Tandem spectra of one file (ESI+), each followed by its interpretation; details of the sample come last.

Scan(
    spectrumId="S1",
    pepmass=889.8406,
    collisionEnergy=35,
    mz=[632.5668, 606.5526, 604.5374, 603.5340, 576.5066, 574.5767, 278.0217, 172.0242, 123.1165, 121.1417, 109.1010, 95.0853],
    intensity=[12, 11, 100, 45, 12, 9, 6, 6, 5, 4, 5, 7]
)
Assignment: Ion formula C57H110NO5+; adduct and structure open. What was isolated is the M+1 isotope of that ion. Observed at 842 s.

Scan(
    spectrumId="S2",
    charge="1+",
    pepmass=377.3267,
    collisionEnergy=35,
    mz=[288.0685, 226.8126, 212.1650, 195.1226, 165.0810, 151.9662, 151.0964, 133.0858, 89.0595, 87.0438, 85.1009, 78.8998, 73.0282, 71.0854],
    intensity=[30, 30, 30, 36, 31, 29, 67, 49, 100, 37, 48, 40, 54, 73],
    assignment=["", "", "", "C8H19O5+ (loss of C13H26)", "", "", "C6H15O4+", "", "", "C4H7O2+", "C6H13+", "", "C3H5O2+", "C5H11+"]
)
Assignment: Best ion formula, uncertain: C21H45O5+. (p = 0.56). Observed at 843 s.
Structure candidates for C21H44O5 [M+H]+, most likely first: 2-[2-[2-(2-tridecoxyethoxy)ethoxy]ethoxy]ethanol, CCCCCCCCCCCCCOCCOCCOCCOCCO: 0.28 | something else: 0.72

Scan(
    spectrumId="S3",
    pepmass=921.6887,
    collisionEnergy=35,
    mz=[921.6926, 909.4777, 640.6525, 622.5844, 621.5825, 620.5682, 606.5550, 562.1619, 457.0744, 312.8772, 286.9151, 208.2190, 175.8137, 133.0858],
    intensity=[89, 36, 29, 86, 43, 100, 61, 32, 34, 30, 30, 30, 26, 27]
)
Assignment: Fragments with one fitting formula: 133.0858 C6H13O3+. Possible markers: 133.0858 (polyethylene glycol unit). Observed at 843 s.

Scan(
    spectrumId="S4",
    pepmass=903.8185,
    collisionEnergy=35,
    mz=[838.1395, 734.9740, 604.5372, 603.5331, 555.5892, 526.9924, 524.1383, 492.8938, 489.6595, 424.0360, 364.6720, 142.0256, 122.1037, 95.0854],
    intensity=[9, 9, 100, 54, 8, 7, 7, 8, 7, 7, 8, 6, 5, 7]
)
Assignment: Ion formula C57H108NO6+; adduct and structure open. What was isolated is the M+1 isotope of that ion. Observed at 848 s.

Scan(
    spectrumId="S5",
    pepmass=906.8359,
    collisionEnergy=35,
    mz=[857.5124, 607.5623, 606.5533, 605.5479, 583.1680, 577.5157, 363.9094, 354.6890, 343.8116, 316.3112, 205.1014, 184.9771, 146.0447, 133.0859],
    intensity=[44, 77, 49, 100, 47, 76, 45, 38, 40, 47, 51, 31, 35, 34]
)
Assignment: Best ion formula, uncertain: C57H110NO6+. What was isolated is the M+2 isotope of that ion. (p = 0.71) The spectrum may be mixed. Observed at 849 s.

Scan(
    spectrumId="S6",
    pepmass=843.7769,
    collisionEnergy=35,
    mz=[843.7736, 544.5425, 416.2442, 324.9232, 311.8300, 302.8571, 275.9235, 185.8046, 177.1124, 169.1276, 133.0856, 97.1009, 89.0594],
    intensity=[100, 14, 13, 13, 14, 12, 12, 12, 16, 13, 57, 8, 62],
    assignment=["C53H104NaO5+ (precursor)", "", "", "", "", "", "", "", "", "", "", "C7H13+", ""]
)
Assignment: Best ion formula, uncertain: C53H104NaO5+. Observed at 849 s.

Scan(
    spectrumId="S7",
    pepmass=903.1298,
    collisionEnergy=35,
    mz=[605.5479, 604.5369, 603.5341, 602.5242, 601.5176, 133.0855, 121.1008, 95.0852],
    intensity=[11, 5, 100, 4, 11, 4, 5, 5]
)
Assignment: Fragments with one fitting formula: 121.1008 C9H13+, 95.0852 C7H11+. Observed at 850 s.

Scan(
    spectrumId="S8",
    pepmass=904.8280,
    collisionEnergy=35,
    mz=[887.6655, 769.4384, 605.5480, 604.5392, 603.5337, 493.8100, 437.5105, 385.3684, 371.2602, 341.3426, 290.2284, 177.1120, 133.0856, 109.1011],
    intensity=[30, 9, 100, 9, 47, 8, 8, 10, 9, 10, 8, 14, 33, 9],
    assignment=["", "", "C39H73O4+", "", "C39H71O4+", "", "", "C27H47N+•", "", "", "", "", "", "C8H13+"]
)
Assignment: C57H110NO6+; most likely C57H106O6 as [M+NH4]+. No structure assigned. Likely class: Glycerolipids. (p = 0.88) The spectrum may be mixed. Observed at 852 s.

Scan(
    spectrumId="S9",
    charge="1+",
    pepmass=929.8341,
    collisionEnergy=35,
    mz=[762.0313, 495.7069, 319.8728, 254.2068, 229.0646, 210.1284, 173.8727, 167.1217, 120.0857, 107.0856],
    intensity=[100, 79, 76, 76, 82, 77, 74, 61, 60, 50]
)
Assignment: Best ion formula, uncertain: C59H110NO6+. What was isolated is the M+1 isotope of that ion. Observed at 852 s.

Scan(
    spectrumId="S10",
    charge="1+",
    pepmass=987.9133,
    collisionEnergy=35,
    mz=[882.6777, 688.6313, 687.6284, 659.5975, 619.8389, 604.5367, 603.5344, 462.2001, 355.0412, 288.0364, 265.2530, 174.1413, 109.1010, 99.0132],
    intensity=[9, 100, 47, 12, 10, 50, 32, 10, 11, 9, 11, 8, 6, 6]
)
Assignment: Ion formula C63H120NO6+; adduct and structure open. What was isolated is the M+1 isotope of that ion. Observed at 852 s.

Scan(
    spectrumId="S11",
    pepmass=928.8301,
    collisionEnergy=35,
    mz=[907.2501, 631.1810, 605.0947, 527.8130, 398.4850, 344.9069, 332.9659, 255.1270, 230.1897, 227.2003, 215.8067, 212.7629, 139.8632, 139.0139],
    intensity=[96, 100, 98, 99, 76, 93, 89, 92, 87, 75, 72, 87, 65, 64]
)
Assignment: Best ion formula, uncertain: C59H110NO6+. Much of the strong signal is not assigned to this ion. Observed at 852 s.

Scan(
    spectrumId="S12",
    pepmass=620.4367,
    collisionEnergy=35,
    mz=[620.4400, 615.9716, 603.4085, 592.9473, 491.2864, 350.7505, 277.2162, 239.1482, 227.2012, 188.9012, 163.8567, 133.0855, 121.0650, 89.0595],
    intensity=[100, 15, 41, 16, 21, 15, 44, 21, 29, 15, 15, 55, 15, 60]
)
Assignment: Neutral losses: NH3 to 603.4085. Fragments with one fitting formula: 133.0855 C6H13O3+, 121.0650 C8H9O+, 89.0595 C4H9O2+. Possible markers: 133.0855 (polyethylene glycol unit), 89.0595 (polyethylene glycol unit). Observed at 854 s.

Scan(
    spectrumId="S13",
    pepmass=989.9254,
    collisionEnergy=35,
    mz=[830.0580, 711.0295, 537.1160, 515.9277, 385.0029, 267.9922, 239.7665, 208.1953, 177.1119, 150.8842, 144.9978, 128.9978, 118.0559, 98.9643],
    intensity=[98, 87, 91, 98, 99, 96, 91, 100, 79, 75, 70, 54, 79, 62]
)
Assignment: Best ion formula, uncertain: C63H122NO6+. What was isolated is the M+1 isotope of that ion. Observed at 854 s.

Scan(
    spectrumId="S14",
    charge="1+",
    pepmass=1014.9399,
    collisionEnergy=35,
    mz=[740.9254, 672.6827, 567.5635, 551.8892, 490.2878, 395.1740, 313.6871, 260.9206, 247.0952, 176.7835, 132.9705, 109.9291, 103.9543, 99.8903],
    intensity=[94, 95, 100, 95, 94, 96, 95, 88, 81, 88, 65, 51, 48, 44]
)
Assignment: Best ion formula, uncertain: C65H124NO6+. A better scan would help confirm this. Observed at 855 s.

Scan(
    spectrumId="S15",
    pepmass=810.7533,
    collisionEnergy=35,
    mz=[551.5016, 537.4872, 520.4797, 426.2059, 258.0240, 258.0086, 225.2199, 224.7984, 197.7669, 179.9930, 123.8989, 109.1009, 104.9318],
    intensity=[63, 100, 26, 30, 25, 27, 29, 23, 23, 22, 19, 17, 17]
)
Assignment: Ion formula C50H100NO6+; adduct and structure open. Observed at 855 s.

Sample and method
Sample origin: Homo sapiens
Acquired on: Obitrap ID-X Tribrid
Study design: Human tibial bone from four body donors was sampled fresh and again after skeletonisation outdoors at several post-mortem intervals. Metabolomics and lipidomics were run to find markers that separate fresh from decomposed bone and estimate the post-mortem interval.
Clinical group: deceased body donor
Method: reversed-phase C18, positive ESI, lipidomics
Time: 2-10 days (fresh, pre-placement)
Decomposition stage: Fresh
Material: tibial bone
Title: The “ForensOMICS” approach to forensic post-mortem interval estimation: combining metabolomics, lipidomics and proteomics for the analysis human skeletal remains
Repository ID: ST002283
